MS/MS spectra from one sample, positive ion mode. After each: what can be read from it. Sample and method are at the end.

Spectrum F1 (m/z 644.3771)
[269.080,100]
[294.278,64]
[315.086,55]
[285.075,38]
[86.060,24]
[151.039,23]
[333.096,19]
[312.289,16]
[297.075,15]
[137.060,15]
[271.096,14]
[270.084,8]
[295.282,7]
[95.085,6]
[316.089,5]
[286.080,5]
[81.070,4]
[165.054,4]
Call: Tentative formulas, best first: C36H54NO9+ 0.51. Assuming C36H54NO9+: peaks explained: 333.096 C17H17O7+, 315.086 C17H15O6+, 312.289 C19H38NO2+, 297.075 C17H13O5+, 294.278 C19H36NO+, 285.075 C16H13O5+, 271.096 C16H15O4+, 269.080 C16H13O4+, 151.039 C8H7O3+, 137.060 C8H9O2+, 95.085 C7H11+, 81.070 C6H9+. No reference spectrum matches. tR 6.9 min.

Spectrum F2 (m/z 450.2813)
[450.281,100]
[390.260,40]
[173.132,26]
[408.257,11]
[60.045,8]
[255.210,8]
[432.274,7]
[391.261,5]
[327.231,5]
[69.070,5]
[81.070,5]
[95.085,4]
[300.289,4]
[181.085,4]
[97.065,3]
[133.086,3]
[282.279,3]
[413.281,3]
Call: Ion formula probably C23H41NNaO6+. This ion alone may not settle the call. tR 7.1 min.
Assigned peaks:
60.045 C2H6NO+
69.070 C5H9+
81.070 C6H9+
95.085 C7H11+
97.065 C6H9O+
173.132 C13H17+
181.085 C10H13O3+
282.279 C18H36NO+ (loss of C5H5NaO5)
300.289 C18H38NO2+ (loss of C5H3NaO4)
327.231 C22H31O2+ (loss of CH10NNaO4)
390.260 C21H37NNaO4+ (loss of C2H4O2)
450.281 precursor

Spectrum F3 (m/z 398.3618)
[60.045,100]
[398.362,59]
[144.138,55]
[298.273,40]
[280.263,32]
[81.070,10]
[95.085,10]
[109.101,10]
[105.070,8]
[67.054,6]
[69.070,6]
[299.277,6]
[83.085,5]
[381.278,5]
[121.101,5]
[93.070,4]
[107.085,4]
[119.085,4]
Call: Likely the lipid Cer 24:1;O2 (C24H47NO3, [M+H]+). tR 7.2 min.
Assigned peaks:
60.045 C2H6NO+
67.054 C5H7+
69.070 C5H9+
81.070 C6H9+
83.085 C6H11+
93.070 C7H9+
95.085 C7H11+
105.070 C8H9+
107.085 C8H11+
109.101 C8H13+
121.101 C9H13+
144.138 C8H18NO+
280.263 C18H34NO+ (loss of C6H14O2)
298.273 C18H36NO2+ (loss of C6H12O)
398.362 precursor

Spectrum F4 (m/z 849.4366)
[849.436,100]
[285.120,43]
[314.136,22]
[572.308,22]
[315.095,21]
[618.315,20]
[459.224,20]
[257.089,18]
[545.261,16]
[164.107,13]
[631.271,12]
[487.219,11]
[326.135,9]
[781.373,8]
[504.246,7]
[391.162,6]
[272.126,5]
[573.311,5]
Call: Neutral losses: C5H8 to 781.373. Small ions: 164.107 C10H14NO+. No confident formula. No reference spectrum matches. tR 7.3 min.

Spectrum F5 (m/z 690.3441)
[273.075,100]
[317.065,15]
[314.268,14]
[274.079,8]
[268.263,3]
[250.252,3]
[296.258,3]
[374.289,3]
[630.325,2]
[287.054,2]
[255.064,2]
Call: Tentative formulas, best first: C29H57NO15P+ 0.40. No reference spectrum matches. tR 7.3 min.

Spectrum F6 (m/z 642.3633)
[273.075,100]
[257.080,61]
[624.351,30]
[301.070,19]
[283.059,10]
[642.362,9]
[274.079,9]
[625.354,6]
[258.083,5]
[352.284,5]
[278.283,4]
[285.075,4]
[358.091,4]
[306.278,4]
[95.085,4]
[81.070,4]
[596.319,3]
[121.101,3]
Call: Ion formula probably C36H52NO9+. tR 7.5 min.
Assigned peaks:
257.080 C15H13O4+
273.075 C15H13O5+
278.283 C19H36N+
283.059 C16H11O5+
285.075 C16H13O5+
301.070 C16H13O6+
306.278 C20H36NO+
352.284 C21H38NO3+
358.091 C18H16NO7+
624.351 C36H50NO8+ (loss of H2O)
642.362 precursor

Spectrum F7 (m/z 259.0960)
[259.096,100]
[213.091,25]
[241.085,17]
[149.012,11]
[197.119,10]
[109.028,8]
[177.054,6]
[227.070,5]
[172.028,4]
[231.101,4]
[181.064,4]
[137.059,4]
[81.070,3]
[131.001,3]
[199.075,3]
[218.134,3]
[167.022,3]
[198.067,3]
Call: Likely formula C15H14O4 ([M+H]+, ion C15H15O4+). tR 7.6 min.
Assigned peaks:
81.070 C6H9+ (loss of C9H6O4)
109.028 C6H5O2+ (loss of C9H10O2)
137.059 C8H9O2+ (loss of C7H6O2)
177.054 C10H9O3+ (loss of C5H6O)
181.064 C13H9O+ (loss of C2H6O3)
198.067 C13H10O2+•
199.075 C13H11O2+ (loss of C2H4O2)
213.091 C14H13O2+ (loss of CH2O2)
227.070 C14H11O3+ (loss of CH4O)
231.101 C14H15O3+ (loss of CO)
241.085 C15H13O3+ (loss of H2O)
259.096 precursor

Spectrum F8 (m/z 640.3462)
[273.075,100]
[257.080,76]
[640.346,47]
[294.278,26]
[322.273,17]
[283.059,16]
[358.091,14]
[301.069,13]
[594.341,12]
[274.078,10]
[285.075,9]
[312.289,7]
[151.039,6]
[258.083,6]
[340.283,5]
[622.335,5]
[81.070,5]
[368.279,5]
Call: Ion formula probably C36H50NO9+. tR 7.7 min.
Assigned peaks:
81.070 C6H9+
151.039 C8H7O3+
257.080 C15H13O4+
273.075 C15H13O5+
283.059 C16H11O5+
285.075 C16H13O5+
294.278 C19H36NO+
301.069 C16H13O6+
312.289 C19H38NO2+
322.273 C20H36NO2+
340.283 C20H38NO3+
358.091 C18H16NO7+
368.279 C21H38NO4+
594.341 C35H48NO7+ (loss of CH2O2)
622.335 C36H48NO8+ (loss of H2O)
640.346 precursor

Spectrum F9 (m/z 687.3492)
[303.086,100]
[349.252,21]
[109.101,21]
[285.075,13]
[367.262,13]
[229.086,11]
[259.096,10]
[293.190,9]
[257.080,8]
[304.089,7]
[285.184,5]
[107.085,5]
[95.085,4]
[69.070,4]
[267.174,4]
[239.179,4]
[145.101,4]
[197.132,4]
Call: Small ions: 109.101 C8H13+. Tentative formulas, best first: C39H52NaO9+ 0.15. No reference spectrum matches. tR 7.7 min.

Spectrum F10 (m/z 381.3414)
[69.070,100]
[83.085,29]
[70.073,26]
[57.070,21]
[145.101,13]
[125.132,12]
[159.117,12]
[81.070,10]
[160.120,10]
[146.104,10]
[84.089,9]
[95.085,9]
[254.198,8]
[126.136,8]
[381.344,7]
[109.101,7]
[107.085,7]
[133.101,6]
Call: Ion formula probably C28H43+. The selected precursor is its M+2 isotope peak. tR 8.1 min.

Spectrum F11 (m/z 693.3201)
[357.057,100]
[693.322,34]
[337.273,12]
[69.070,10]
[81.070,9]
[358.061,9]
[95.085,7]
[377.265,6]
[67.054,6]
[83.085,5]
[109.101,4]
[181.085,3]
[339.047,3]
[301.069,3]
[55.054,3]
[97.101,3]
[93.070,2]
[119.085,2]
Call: Small ions: 95.085 C7H11+, 81.070 C6H9+, 69.070 C5H9+, 67.054 C5H7+. No confident formula. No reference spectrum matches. tR 8.1 min.

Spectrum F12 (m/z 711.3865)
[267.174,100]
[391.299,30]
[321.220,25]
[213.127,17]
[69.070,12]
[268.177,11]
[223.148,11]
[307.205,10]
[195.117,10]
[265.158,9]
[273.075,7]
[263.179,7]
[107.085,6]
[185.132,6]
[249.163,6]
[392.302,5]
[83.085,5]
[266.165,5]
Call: Small ions: 107.085 C8H11+, 69.070 C5H9+. No confident formula. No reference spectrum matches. tR 8.1 min.

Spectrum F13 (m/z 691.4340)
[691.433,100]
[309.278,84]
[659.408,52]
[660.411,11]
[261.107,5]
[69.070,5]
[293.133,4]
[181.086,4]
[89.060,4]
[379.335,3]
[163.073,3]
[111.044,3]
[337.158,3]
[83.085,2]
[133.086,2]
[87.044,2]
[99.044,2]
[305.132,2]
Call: Neutral losses: CH4O to 659.408. Small ions: 89.060 C4H9O2+, 69.070 C5H9+. No confident formula. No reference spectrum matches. tR 8.3 min.

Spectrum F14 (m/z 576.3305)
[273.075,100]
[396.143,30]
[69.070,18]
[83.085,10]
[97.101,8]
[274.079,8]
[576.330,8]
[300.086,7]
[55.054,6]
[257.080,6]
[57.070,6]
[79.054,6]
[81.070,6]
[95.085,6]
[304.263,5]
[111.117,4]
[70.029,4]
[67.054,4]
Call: Tentative formulas, best first: C35H46NO6+ 0.69. Assuming C35H46NO6+: fragments: 396.143 C22H22NO6+, 304.263 C20H34NO+, 300.086 C16H14NO5+, 273.075 C15H13O5+, 257.080 C15H13O4+, 111.117 C8H15+, 97.101 C7H13+, 95.085 C7H11+, 83.085 C6H11+, 81.070 C6H9+, 79.054 C6H7+, 70.029 C3H4NO+, 69.070 C5H9+, 57.070 C4H9+, 55.054 C4H7+. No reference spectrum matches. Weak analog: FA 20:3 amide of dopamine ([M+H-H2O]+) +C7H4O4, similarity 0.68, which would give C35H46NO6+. tR 8.4 min.

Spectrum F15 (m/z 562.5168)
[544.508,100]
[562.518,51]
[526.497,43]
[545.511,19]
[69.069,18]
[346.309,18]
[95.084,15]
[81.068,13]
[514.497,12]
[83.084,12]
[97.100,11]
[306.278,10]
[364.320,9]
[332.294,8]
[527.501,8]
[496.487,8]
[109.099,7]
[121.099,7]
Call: Ion formula probably C36H68NO3+. tR 8.7 min.
Assigned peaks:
306.278 C20H36NO+
332.294 C22H38NO+
346.309 C23H40NO+
364.320 C23H42NO2+ (loss of C13H26O)
496.487 C35H62N+ (loss of CH6O3)
514.497 C35H64NO+ (loss of CH4O2)
526.497 C36H64NO+ (loss of 2 H2O)
544.508 C36H66NO2+ (loss of H2O)
562.518 precursor

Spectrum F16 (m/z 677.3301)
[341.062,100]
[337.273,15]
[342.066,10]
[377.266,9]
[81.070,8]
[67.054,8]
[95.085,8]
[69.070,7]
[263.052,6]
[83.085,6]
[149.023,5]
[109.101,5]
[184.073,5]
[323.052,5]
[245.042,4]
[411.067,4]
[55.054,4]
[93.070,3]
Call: Small ions: 109.101 C8H13+, 95.085 C7H11+, 83.085 C6H11+, 81.070 C6H9+, 69.070 C5H9+, 67.054 C5H7+. Tentative formulas, best first: C37H50NaO10+ 0.10. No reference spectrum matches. tR 8.7 min.

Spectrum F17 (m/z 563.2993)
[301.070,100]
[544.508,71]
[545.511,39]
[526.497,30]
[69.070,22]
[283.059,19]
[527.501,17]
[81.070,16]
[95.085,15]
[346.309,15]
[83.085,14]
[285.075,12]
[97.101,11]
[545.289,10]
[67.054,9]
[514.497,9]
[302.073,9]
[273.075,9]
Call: Ion formula probably C34H43O7+. tR 8.8 min.
Assigned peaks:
67.054 C5H7+
69.070 C5H9+
81.070 C6H9+
83.085 C6H11+
95.085 C7H11+
97.101 C7H13+
273.075 C15H13O5+
283.059 C16H11O5+
285.075 C16H13O5+
301.070 C16H13O6+
545.289 C34H41O6+ (loss of H2O)

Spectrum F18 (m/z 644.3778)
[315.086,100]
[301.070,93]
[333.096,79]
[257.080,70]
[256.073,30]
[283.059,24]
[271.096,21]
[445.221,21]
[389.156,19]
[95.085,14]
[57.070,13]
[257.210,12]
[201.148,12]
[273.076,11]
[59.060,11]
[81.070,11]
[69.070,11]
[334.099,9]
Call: Small ions: 95.085 C7H11+, 81.070 C6H9+, 69.070 C5H9+, 59.060 C2H7N2+, 57.070 C4H9+. No confident formula. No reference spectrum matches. tR 8.8 min.

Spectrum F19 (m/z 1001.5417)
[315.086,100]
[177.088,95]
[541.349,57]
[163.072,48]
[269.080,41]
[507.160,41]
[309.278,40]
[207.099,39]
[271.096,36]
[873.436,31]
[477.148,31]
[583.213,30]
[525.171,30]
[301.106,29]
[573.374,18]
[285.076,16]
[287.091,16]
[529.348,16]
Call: No confident formula. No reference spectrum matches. tR 8.8 min.

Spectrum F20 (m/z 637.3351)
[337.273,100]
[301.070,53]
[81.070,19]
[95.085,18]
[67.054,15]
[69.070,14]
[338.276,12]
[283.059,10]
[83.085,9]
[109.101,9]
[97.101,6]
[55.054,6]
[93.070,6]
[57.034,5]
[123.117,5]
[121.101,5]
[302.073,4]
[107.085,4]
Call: Tentative formulas, best first: C37H49O9+ 0.68. Top candidate: [M+H]+ of C37H48O9. Assuming C37H49O9+: main product ions: 337.273 C21H37O3+, 301.070 C16H13O6+, 283.059 C16H11O5+, 123.117 C9H15+, 121.101 C9H13+, 109.101 C8H13+, 107.085 C8H11+, 97.101 C7H13+, 95.085 C7H11+, 93.070 C7H9+, 83.085 C6H11+, 81.070 C6H9+, 69.070 C5H9+, 67.054 C5H7+, 57.034 C3H5O+, 55.054 C4H7+. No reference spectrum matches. tR 8.8 min.

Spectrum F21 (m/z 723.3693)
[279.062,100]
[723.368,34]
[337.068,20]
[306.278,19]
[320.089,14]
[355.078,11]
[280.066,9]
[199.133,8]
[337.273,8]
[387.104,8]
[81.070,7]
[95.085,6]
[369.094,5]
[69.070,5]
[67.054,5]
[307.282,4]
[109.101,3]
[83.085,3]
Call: Small ions: 95.085 C7H11+, 81.070 C6H9+, 69.070 C5H9+, 67.054 C5H7+. No confident formula. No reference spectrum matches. tR 8.8 min.

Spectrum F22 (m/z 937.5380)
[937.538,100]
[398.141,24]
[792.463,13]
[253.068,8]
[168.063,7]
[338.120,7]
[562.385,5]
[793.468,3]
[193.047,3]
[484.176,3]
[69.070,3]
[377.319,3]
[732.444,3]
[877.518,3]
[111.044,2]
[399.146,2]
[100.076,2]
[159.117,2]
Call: Neutral losses: C2H4O2 to 877.518. Small ions: 159.117 C12H15+, 111.044 C6H7O2+, 100.076 C5H10NO+, 69.070 C5H9+. No confident formula. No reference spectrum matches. tR 8.9 min.

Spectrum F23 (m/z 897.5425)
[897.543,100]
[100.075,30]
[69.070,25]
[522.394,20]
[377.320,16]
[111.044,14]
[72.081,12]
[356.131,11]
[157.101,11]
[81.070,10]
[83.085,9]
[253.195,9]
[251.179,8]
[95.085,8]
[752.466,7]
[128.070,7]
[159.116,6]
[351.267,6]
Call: Small ions: 159.116 C12H15+, 157.101 C12H13+, 128.070 C6H10NO2+, 111.044 C6H7O2+, 100.075 C5H10NO+, 95.085 C7H11+, 83.085 C6H11+, 81.070 C6H9+, 72.081 C4H10N+, 69.070 C5H9+. No confident formula. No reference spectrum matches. tR 8.9 min.

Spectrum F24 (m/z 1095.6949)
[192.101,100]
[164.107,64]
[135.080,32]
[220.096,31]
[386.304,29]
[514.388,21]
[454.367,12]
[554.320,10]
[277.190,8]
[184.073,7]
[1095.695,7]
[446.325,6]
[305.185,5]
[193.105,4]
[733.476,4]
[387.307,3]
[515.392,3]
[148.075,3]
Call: Small ions: 164.107 C10H14NO+, 135.080 C9H11O+. No confident formula. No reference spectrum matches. tR 8.9 min.

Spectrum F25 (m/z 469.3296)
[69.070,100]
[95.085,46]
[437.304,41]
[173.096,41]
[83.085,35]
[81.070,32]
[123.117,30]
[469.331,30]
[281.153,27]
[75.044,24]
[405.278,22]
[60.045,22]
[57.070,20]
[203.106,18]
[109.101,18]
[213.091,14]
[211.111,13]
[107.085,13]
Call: Ion formula probably C30H45O4+. tR 9.0 min.
Assigned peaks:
57.070 C4H9+
69.070 C5H9+
75.044 C3H7O2+
81.070 C6H9+
83.085 C6H11+
95.085 C7H11+
107.085 C8H11+
109.101 C8H13+
123.117 C9H15+
173.096 C12H13O+
203.106 C13H15O2+
211.111 C15H15O+
213.091 C14H13O2+
281.153 C19H21O2+ (loss of C11H24O2)
405.278 C28H37O2+ (loss of C2H8O2)
437.304 C29H41O3+ (loss of CH4O)
469.331 precursor

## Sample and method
Organism: Alternaria
Mass spectrometer: Q Exactive
Sample: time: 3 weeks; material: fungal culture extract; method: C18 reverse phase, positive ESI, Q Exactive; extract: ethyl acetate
Dataset: Chemical and Genetic Fungal Diversity
Tags: LCMS, ALTERNARIA
